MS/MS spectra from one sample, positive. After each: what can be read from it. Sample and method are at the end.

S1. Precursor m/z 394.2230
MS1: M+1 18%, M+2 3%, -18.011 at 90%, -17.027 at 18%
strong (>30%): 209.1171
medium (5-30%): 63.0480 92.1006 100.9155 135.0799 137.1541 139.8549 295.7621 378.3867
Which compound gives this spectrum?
Tentative composition C21H32NO6+. A better scan would help confirm this. Some main peaks are unassigned, so the spectrum may be mixed. It comes off at 68 s. CE 30.

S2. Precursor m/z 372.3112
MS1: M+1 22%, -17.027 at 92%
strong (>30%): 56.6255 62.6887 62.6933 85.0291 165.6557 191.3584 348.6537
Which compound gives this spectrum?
Tentative composition C21H42NO4+. A better scan would help confirm this. Some main peaks are unassigned, so the spectrum may be mixed. It comes off at 70 s. CE 30.

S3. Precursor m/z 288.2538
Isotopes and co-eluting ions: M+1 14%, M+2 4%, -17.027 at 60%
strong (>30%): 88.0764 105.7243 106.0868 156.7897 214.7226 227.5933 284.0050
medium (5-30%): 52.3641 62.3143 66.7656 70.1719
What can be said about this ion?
Likely Lauryl diethanolamide, CCCCCCCCCCCC(=O)N(CCO)CCO or a close isomer (C16H33NO3, [M+H]+). Some main peaks are unassigned, so the spectrum may be mixed. It comes off at 71 s. CE 30.

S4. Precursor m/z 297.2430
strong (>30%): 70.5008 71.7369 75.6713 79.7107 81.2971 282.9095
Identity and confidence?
Ion formula C18H33O3+; adduct and structure open. A better scan would help confirm this. Some main peaks are unassigned, so the spectrum may be mixed. The spectrum may be mixed. It comes off at 71 s. CE 30.

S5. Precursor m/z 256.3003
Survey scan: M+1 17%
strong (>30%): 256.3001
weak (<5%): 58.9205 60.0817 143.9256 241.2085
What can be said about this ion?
Ion formula C17H38N+; adduct and structure open. It comes off at 72 s. CE 30.

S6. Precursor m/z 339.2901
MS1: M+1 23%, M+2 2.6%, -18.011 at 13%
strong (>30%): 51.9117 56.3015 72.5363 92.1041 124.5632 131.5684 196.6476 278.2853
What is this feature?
Tentative composition C21H39O3+. A better scan would help confirm this. Some main peaks are unassigned, so the spectrum may be mixed. It comes off at 72 s. CE 30.

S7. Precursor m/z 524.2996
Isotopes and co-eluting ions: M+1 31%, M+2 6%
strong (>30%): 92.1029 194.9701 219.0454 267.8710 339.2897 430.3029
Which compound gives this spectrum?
Tentative composition C24H47NO9P+. It comes off at 72 s. CE 30.

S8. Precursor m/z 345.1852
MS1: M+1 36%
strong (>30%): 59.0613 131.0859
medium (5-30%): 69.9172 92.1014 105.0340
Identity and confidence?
Small ions: 131.0859 C10H11+, 59.0613 C2H7N2+. No formula scored well. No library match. It comes off at 72 s. CE 30.

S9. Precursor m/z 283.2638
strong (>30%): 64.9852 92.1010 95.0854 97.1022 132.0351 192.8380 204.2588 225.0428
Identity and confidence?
Tentative composition C18H35O2+. Some main peaks are unassigned, so the spectrum may be mixed. The spectrum may be mixed. It comes off at 73 s. CE 30.

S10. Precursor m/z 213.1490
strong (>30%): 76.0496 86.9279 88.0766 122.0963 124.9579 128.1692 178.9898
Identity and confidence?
Tentative composition C12H21O3+. A better scan would help confirm this. Some main peaks are unassigned, so the spectrum may be mixed. The spectrum may be mixed. It comes off at 73 s. CE 30.

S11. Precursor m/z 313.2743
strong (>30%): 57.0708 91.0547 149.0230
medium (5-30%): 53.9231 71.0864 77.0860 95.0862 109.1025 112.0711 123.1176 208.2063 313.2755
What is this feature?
Tentatively the lipid MG 16:0 (C19H38O4, [M+H-H2O]+). The spectrum may be mixed. It comes off at 74 s. CE 30.
Assigned peaks: m/z 57.0708 C4H9+; m/z 71.0864 C5H11+; m/z 91.0547 C7H7+; m/z 95.0862 C7H11+; m/z 109.1025 C8H13+; m/z 123.1176 C9H15+; m/z 313.2755 precursor

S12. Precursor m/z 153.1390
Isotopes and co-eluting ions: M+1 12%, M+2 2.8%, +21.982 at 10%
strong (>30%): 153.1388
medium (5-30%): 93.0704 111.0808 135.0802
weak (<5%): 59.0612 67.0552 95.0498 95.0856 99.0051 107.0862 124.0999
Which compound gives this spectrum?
Tentative composition C9H17N2+. It comes off at 75 s. CE 30.

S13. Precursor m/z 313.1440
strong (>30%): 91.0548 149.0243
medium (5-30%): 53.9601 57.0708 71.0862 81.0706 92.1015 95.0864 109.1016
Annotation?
Likely Benzyl butyl phthalate, CCCCOC(=O)c1ccccc1C(=O)OCc1ccccc1 or a close isomer (C19H20O4, [M+H]+). Likely class: Benzene and substituted derivatives. The spectrum may be mixed. It comes off at 75 s. CE 30.
Possible structures for C19H20O4 [M+H]+ (probability): Benzyl butyl phthalate, CCCCOC(=O)c1ccccc1C(=O)OCc1ccccc1, p=89%; none of these, p=11%
Assigned peaks: m/z 57.0708 C4H9+; m/z 71.0862 C5H11+; m/z 81.0706 C6H9+; m/z 91.0548 C7H7+; m/z 95.0864 C7H11+; m/z 109.1016 C8H13+; m/z 149.0243 C8H5O3+

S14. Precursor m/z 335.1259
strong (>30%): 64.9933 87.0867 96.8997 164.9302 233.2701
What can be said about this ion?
Ion formula C19H20NaO4+; adduct and structure open. This ion alone may not settle the call. Some main peaks are unassigned, so the spectrum may be mixed. The spectrum may be mixed. It comes off at 76 s. CE 30.

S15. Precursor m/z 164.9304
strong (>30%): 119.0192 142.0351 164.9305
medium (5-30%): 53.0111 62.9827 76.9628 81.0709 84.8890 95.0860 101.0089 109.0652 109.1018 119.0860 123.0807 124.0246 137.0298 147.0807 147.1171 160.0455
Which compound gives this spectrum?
No formula scored well. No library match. The spectrum may be mixed. It comes off at 76 s. CE 30.

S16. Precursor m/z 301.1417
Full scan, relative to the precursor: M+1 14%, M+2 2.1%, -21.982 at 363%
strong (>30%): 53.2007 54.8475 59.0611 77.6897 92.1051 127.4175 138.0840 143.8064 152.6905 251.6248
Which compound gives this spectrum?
Ion formula C16H22NaO4+; adduct and structure open. This ion alone may not settle the call. Some main peaks are unassigned, so the spectrum may be mixed. It comes off at 79 s. CE 30.

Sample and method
Organism or sample type: Homo sapiens
Acquired on: Thermo Q Exactive Orbitrap
Run details: method: positive ion mode, C18 reversed phase; extract: methanol; material: melanoma cells; strain: A375; chromatography: Reversed phase; Phenomenex Kinetex C18 (30 x 2.1mm,1.7 um)
Title: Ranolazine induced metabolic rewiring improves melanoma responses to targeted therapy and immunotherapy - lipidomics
